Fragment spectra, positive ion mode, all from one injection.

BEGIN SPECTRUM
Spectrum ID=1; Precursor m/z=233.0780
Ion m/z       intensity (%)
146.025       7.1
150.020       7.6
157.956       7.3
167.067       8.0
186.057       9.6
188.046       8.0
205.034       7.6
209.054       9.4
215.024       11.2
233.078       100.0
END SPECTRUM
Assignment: Tentative composition C11H14NaO4+. This scan alone may not settle the call. Observed at 31 s.

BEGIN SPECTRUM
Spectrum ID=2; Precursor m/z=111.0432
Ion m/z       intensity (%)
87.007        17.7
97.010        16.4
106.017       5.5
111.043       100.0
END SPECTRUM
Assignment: Tentative composition C6H7O2+. This scan alone may not settle the call. Observed at 39 s.

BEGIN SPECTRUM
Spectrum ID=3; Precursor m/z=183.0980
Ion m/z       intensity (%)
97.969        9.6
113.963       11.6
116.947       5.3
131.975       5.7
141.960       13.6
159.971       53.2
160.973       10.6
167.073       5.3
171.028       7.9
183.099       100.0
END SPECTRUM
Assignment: Likely inorganic or metal-containing ion. This scan alone may not settle the call. (p = 0.77). Observed at 53 s.

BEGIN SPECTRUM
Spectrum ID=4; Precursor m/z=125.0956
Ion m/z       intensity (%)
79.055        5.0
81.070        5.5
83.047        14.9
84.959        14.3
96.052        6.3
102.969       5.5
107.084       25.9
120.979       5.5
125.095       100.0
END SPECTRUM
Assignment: Composition C8H13O+; not identified further. This scan alone may not settle the call. Observed at 56 s.

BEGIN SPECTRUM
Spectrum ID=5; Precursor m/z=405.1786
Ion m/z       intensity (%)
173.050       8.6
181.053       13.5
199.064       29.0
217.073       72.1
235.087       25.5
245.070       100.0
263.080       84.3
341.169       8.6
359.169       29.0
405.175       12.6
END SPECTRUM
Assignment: Tentative composition C24H25N2O4+. This scan alone may not settle the call. (p = 0.69). Observed at 57 s.
Peak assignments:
- 181.053: C12H7NO+•
- 217.073: C12H11NO3+•
- 235.087: C15H11N2O+
- 245.070: C16H9N2O+
- 263.080: C16H11N2O2+

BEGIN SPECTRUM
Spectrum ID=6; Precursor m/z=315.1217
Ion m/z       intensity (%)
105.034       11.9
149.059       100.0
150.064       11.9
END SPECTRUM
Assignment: Likely Diethylene glycol dibenzoate, O=C(OCCOCCOC(=O)c1ccccc1)c1ccccc1 (C18H18O5, [M+H]+). This scan alone may not settle the call. (p = 0.83). Observed at 64 s.
Structure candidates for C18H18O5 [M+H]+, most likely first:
- 0.83 Diethylene glycol dibenzoate, O=C(OCCOCCOC(=O)c1ccccc1)c1ccccc1
- 0.17 not listed
Peak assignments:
- 105.034: C7H5O+ benzoyl
- 149.059: C9H9O2+

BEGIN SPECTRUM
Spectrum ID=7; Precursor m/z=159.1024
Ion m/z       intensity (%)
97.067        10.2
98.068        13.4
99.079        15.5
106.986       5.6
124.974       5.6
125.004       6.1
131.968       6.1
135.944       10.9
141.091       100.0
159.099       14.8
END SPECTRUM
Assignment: Ion C8H15O3+, likely [M+H]+ of C8H14O3; structure open. This scan alone may not settle the call. (p = 0.77). Observed at 67 s.
Peak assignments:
- 99.079: C6H11O+ (C2H4O2 lost)
- 141.091: C8H13O2+ (H2O lost)

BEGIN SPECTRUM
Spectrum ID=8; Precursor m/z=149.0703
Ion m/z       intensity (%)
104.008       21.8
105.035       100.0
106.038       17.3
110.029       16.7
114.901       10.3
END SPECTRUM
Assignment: Composition C8H9N2O+; not identified further. This scan alone may not settle the call. Observed at 76 s.

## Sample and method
Organism: Homo sapiens
Acquired on: maXis
Study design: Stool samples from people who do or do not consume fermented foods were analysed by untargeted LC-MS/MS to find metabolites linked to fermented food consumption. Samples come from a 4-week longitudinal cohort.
Material: feces
Data set: Danone fermentation study
MassIVE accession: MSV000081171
